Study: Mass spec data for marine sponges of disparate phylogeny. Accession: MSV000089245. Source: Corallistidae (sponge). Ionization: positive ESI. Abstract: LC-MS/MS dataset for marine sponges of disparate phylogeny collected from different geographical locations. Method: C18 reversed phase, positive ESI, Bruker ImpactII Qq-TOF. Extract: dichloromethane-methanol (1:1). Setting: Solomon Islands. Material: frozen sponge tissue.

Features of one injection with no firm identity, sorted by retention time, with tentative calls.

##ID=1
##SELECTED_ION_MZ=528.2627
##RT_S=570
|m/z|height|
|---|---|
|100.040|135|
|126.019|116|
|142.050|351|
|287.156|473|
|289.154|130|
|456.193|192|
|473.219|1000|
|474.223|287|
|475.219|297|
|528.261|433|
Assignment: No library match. No formula scored well. Low-mass fragments fit 126.019 C5H4NO3+, 100.040 C4H6NO2+.

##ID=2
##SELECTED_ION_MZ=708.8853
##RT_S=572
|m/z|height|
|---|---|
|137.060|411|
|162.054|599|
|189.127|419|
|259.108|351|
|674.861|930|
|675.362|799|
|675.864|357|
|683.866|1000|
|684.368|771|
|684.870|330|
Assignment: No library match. No formula scored well.

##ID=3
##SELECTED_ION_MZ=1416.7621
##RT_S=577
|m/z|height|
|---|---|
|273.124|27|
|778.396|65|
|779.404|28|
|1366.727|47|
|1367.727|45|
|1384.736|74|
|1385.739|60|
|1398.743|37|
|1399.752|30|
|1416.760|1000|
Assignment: [M+H]+ of C66H105N13O21; a weak lead is CCC(C)C=C(C)C=CC(O)C(C)(O)C(=O)NCC(=O)NC(C(=O)NC(C(=O)NC(C(=O)NC1C(=O)NC(COC)C(=O)NCC(=O)NC(C)C(=O)N(C)C(C(C)O)C(=O)NC(C(OC)c2ccc(O)cc2)C(=O)N2CCCCC2C(=O)OC1C(C)C)C(C)C(C)C(N)=O)C(C)N)C(C)O or something close to it. Class: Peptidomimetics.
Possible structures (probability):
CCC(C)C=C(C)C=CC(O)C(C)(O)C(=O)NCC(=O)NC(C(=O)NC(C(=O)NC(C(=O)NC1C(=O)NC(COC)C(=O)NCC(=O)NC(C)C(=O)N(C)C(C(C)O)C(=O)NC(C(OC)c2ccc(O)cc2)C(=O)N2CCCCC2C(=O)OC1C(C)C)C(C)C(C)C(N)=O)C(C)N)C(C)O as [M+H]+, p=53%
papuamide C, CC=C(NC(=O)C(NC(=O)CNC(=O)C(C)(O)C(O)C=CC(C)=CC(C)CC)C(C)O)C(=O)NC(C(=O)NC1C(=O)NC(COC)C(=O)NCC(=O)NC(C)C(=O)N(C)C(C(C)O)C(=O)NC(C(OC)c2ccc(O)cc2)C(=O)N2CCCCC2C(=O)OC1C(C)C)C(C)C(C)C(N)=O as [M+NH4]+, p=7%
CCC(C)C=C(C)C=CC(O)C(C)(O)C(=O)NCC(=O)NC(C(=O)NC(C(=O)NC(C(=O)NC1C(=O)NC(COC)C(=O)NCC(=O)NC(C)C(=O)N(C)C(C(C)O)C(=O)NC(Cc2ccc(O)c(OC)c2)C(=O)N2CCCCC2C(=O)OC1C(C)C)C(C)C(C)C(N)=O)C(C)N)C(C)O as [M+H]+, p=6%
none of these, p=34%

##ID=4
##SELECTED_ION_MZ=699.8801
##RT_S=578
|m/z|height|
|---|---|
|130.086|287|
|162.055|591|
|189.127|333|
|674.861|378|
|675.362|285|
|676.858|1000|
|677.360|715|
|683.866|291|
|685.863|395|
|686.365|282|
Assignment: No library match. No formula scored well.

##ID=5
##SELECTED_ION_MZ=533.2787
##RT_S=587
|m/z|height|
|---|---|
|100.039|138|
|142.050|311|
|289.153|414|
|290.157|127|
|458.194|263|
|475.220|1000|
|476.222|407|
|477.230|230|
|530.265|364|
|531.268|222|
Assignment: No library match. No formula scored well. Low-mass fragments fit 100.039 C4H6NO2+.

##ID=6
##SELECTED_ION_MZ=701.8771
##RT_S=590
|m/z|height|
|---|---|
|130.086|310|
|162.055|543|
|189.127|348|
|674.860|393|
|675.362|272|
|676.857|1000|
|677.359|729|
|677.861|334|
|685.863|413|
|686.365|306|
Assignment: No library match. No formula scored well. Mass differences fit HCN to 674.860.

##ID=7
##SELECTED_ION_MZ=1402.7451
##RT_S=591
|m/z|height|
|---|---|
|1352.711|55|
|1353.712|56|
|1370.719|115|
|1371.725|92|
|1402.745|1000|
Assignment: [M+H]+ of C65H103N13O21; a weak lead is papuamide B, CCC(C)C=C(C)C=CC(O)C(C)(O)C(=O)NCC(=O)NC(C(=O)NC(C(=O)NC(C(=O)NC1C(=O)NC(COC)C(=O)NCC(=O)NC(C)C(=O)NC(C(C)O)C(=O)NC(C(OC)c2ccc(O)cc2)C(=O)N2CCCCC2C(=O)OC1C(C)C)C(C)C(C)C(N)=O)C(C)N)C(C)O or something close to it. Class: Peptidomimetics.
Possible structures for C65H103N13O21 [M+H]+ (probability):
papuamide B, CCC(C)C=C(C)C=CC(O)C(C)(O)C(=O)NCC(=O)NC(C(=O)NC(C(=O)NC(C(=O)NC1C(=O)NC(COC)C(=O)NCC(=O)NC(C)C(=O)NC(C(C)O)C(=O)NC(C(OC)c2ccc(O)cc2)C(=O)N2CCCCC2C(=O)OC1C(C)C)C(C)C(C)C(N)=O)C(C)N)C(C)O, p=28%
CCC(C)C=C(C)C=CC(O)C(C)(O)C(=O)NCC(=O)NC(C(=O)NC(C(=O)NC(C(=O)NC1C(=O)NC(COC)C(=O)NCC(=O)NC(C)C(=O)NC(C(C)O)C(=O)NC(Cc2ccc(O)c(OC)c2)C(=O)N2CCCCC2C(=O)OC1C(C)C)C(C)C(C)C(N)=O)C(C)N)C(C)O, p=6%
none of these, p=66%

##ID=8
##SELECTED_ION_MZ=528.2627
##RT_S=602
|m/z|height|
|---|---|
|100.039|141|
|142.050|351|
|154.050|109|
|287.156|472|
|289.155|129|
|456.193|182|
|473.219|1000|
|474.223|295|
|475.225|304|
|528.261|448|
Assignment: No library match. No formula scored well. Low-mass fragments fit 100.039 C4H6NO2+.

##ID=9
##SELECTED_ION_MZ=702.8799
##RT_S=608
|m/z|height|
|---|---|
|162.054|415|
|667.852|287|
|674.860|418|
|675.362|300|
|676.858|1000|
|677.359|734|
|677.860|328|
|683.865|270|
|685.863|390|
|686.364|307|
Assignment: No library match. No formula scored well.

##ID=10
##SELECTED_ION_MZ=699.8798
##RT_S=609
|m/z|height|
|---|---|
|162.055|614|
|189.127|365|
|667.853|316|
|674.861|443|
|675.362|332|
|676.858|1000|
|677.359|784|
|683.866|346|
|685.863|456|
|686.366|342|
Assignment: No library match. No formula scored well. Mass differences fit CH4O to 667.853.

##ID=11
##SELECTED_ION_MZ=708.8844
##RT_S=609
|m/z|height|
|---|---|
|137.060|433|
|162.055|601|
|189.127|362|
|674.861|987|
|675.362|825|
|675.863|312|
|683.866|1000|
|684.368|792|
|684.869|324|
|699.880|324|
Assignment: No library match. No formula scored well.

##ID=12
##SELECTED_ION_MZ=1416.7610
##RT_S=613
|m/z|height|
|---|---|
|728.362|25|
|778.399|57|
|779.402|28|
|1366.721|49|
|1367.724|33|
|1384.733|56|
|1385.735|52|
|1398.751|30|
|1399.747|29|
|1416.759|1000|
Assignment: Composition C66H106N13O21+; not identified further.

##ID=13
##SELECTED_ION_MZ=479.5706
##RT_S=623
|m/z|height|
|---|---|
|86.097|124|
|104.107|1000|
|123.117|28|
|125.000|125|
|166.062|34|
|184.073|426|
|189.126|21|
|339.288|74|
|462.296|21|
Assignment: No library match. No formula scored well. Low-mass fragments fit 104.107 C5H14NO+, 86.097 C5H12N+.

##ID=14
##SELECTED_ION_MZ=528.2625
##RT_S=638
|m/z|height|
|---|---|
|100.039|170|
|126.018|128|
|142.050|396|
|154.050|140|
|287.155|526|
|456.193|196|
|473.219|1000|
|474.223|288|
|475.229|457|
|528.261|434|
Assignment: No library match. No formula scored well. Low-mass fragments fit 126.018 C5H4NO3+, 100.039 C4H6NO2+.

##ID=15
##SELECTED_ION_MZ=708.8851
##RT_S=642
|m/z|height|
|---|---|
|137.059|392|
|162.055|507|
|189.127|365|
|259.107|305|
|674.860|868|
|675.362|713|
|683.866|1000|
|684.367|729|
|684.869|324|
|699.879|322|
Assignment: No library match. No formula scored well.

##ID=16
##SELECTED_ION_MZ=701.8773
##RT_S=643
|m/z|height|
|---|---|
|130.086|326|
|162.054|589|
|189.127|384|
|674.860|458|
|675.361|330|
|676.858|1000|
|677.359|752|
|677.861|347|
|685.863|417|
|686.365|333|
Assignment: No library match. No formula scored well. Mass differences fit HCN to 674.860.

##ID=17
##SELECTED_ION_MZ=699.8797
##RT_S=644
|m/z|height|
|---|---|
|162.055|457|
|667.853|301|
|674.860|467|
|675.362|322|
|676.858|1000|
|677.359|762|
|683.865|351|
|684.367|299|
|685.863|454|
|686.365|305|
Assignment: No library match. No formula scored well. Mass differences fit CH4O to 667.853.

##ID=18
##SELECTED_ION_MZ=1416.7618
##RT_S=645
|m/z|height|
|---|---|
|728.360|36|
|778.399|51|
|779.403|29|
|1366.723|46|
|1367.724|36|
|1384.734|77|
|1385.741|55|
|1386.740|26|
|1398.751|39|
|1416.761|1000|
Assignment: [M+H]+ of C66H105N13O21; a weak lead is CCC(C)C=C(C)C=CC(O)C(C)(O)C(=O)NCC(=O)NC(C(=O)NC(C(=O)NC(C(=O)NC1C(=O)NC(COC)C(=O)NCC(=O)NC(C)C(=O)N(C)C(C(C)O)C(=O)NC(C(OC)c2ccc(O)cc2)C(=O)N2CCCCC2C(=O)OC1C(C)C)C(C)C(C)C(N)=O)C(C)N)C(C)O or something close to it.
Possible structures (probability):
CCC(C)C=C(C)C=CC(O)C(C)(O)C(=O)NCC(=O)NC(C(=O)NC(C(=O)NC(C(=O)NC1C(=O)NC(COC)C(=O)NCC(=O)NC(C)C(=O)N(C)C(C(C)O)C(=O)NC(C(OC)c2ccc(O)cc2)C(=O)N2CCCCC2C(=O)OC1C(C)C)C(C)C(C)C(N)=O)C(C)N)C(C)O as [M+H]+, p=53%
papuamide C, CC=C(NC(=O)C(NC(=O)CNC(=O)C(C)(O)C(O)C=CC(C)=CC(C)CC)C(C)O)C(=O)NC(C(=O)NC1C(=O)NC(COC)C(=O)NCC(=O)NC(C)C(=O)N(C)C(C(C)O)C(=O)NC(C(OC)c2ccc(O)cc2)C(=O)N2CCCCC2C(=O)OC1C(C)C)C(C)C(C)C(N)=O as [M+NH4]+, p=7%
CCC(C)C=C(C)C=CC(O)C(C)(O)C(=O)NCC(=O)NC(C(=O)NC(C(=O)NC(C(=O)NC1C(=O)NC(COC)C(=O)NCC(=O)NC(C)C(=O)N(C)C(C(C)O)C(=O)NC(Cc2ccc(O)c(OC)c2)C(=O)N2CCCCC2C(=O)OC1C(C)C)C(C)C(C)C(N)=O)C(C)N)C(C)O as [M+H]+, p=6%
none of these, p=34%

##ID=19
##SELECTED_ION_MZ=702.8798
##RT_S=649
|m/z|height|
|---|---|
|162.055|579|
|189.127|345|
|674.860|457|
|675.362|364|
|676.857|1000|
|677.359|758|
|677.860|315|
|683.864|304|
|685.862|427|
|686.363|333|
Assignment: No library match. No formula scored well.

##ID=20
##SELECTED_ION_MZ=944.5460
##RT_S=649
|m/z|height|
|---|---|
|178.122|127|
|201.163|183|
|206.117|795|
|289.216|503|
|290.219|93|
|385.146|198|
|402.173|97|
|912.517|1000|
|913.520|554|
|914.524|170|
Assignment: [M+H]+ of C46H73N9O12; a weak lead is CCC=C1NC(=O)C=CC(C(C)C)OC(=O)C(C)(C)C(CC(C=CC=CCC=CCCC(C)C)OC)OC(=O)CNC(=O)C(CNC(N)=O)NC(=O)CNC(=O)C(CCCNC(N)=O)NC1=O or something close to it. Class: Peptidomimetics.
Possible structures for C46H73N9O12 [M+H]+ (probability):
CCC=C1NC(=O)C=CC(C(C)C)OC(=O)C(C)(C)C(CC(C=CC=CCC=CCCC(C)C)OC)OC(=O)CNC(=O)C(CNC(N)=O)NC(=O)CNC(=O)C(CCCNC(N)=O)NC1=O, p=40%
CCC=C1NC(=O)C=CC(C(C)CC)OC(=O)C(C)(C)C(CC(C=CC=CCC=CCCCC)OC)OC(=O)CNC(=O)C(CNC(N)=O)NC(=O)CNC(=O)C(CCCNC(N)=O)NC1=O, p=15%
none of these, p=45%

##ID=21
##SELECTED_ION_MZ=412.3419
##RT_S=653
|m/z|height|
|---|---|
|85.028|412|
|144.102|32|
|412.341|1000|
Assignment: Composition C24H46NO4+; not identified further.

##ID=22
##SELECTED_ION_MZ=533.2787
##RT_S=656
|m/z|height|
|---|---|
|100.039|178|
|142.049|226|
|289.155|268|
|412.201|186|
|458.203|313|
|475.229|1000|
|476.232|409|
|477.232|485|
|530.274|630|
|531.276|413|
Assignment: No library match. No formula scored well. Low-mass fragments fit 100.039 C4H6NO2+.

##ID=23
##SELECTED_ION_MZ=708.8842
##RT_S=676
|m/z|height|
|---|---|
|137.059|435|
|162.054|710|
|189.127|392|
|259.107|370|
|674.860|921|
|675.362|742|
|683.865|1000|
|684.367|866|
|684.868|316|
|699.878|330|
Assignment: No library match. No formula scored well.

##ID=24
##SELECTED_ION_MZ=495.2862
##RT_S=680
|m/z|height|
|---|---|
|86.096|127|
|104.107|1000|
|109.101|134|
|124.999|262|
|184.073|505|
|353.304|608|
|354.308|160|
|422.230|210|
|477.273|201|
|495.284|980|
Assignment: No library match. Ranked ion formulas (unconfirmed): C26H43N2O5S+ (96% of fragment height). Mass differences fit H2O to 477.273. Low-mass fragments fit 109.101 C8H13+, 104.107 C5H14NO+, 86.096 C5H12N+.

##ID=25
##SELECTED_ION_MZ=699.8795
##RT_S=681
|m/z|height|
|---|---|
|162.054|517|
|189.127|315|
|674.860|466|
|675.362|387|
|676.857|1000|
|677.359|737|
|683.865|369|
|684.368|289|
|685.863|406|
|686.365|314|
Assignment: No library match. No formula scored well.

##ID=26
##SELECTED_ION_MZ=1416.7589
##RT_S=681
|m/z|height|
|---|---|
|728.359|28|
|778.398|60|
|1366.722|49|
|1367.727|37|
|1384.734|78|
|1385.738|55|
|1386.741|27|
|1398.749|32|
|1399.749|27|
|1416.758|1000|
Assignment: [M+H]+ of C66H105N13O21; a weak lead is CCC(C)C=C(C)C=CC(O)C(C)(O)C(=O)NCC(=O)NC(C(=O)NC(C(=O)NC(C(=O)NC1C(=O)NC(COC)C(=O)NCC(=O)NC(C)C(=O)N(C)C(C(C)O)C(=O)NC(C(OC)c2ccc(O)cc2)C(=O)N2CCCCC2C(=O)OC1C(C)C)C(C)C(C)C(N)=O)C(C)N)C(C)O or something close to it.
Possible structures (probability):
CCC(C)C=C(C)C=CC(O)C(C)(O)C(=O)NCC(=O)NC(C(=O)NC(C(=O)NC(C(=O)NC1C(=O)NC(COC)C(=O)NCC(=O)NC(C)C(=O)N(C)C(C(C)O)C(=O)NC(C(OC)c2ccc(O)cc2)C(=O)N2CCCCC2C(=O)OC1C(C)C)C(C)C(C)C(N)=O)C(C)N)C(C)O as [M+H]+, p=52%
papuamide C, CC=C(NC(=O)C(NC(=O)CNC(=O)C(C)(O)C(O)C=CC(C)=CC(C)CC)C(C)O)C(=O)NC(C(=O)NC1C(=O)NC(COC)C(=O)NCC(=O)NC(C)C(=O)N(C)C(C(C)O)C(=O)NC(C(OC)c2ccc(O)cc2)C(=O)N2CCCCC2C(=O)OC1C(C)C)C(C)C(C)C(N)=O as [M+NH4]+, p=7%
CCC(C)C=C(C)C=CC(O)C(C)(O)C(=O)NCC(=O)NC(C(=O)NC(C(=O)NC(C(=O)NC1C(=O)NC(COC)C(=O)NCC(=O)NC(C)C(=O)N(C)C(C(C)O)C(=O)NC(Cc2ccc(O)c(OC)c2)C(=O)N2CCCCC2C(=O)OC1C(C)C)C(C)C(C)C(N)=O)C(C)N)C(C)O as [M+H]+, p=6%
none of these, p=35%

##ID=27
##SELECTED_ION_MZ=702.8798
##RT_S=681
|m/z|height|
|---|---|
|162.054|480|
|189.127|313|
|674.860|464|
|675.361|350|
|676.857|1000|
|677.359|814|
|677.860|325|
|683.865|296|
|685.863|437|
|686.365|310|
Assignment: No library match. No formula scored well.

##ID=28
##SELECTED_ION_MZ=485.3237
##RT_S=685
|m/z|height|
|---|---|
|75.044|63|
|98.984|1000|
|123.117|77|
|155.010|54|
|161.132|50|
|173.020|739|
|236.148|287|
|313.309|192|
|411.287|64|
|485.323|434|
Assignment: Assigned ions: 313.309 C20H41O2+, 173.020 C3H10O6P+, 98.984 H4O4P+. Tentatively the lipid LPG O-17:0 (C23H49O8P, [M+H]+).

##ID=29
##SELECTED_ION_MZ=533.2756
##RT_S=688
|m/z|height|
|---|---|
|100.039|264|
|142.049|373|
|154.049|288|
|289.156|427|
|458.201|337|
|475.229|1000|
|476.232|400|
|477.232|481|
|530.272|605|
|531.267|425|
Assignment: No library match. No formula scored well. Low-mass fragments fit 100.039 C4H6NO2+.

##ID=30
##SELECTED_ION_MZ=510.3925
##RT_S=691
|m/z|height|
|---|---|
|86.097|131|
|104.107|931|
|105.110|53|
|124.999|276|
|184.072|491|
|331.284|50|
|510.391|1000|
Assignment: Likely the lipid LPC O-18:0 (C26H56NO6P, [M+H]+).

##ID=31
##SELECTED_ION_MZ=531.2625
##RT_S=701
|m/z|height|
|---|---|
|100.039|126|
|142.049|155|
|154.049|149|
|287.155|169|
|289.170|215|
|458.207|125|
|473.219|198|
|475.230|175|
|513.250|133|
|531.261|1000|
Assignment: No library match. Ranked ion formulas (unconfirmed): C35H35N2O3+ (96% of fragment height). Mass differences fit H2O to 513.250. Low-mass fragments fit 100.039 C4H6NO2+.

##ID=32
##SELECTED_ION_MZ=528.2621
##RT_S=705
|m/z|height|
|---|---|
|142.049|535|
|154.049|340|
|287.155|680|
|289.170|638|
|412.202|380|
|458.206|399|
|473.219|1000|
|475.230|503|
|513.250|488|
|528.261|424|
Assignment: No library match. No formula scored well.

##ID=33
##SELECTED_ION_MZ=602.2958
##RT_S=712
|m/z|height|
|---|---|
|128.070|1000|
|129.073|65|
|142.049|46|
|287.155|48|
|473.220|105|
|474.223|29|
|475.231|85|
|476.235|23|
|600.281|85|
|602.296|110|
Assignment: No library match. Ranked ion formulas (unconfirmed): C29H48NO10S+ (100% of fragment height).

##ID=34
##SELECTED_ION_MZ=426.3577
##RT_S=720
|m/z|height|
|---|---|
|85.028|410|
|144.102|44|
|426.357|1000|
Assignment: Main product ions: 144.102 C7H14NO2+, 85.028 C4H5O2+. Composition C25H48NO4+; not identified further. Class: Fatty Acyls.
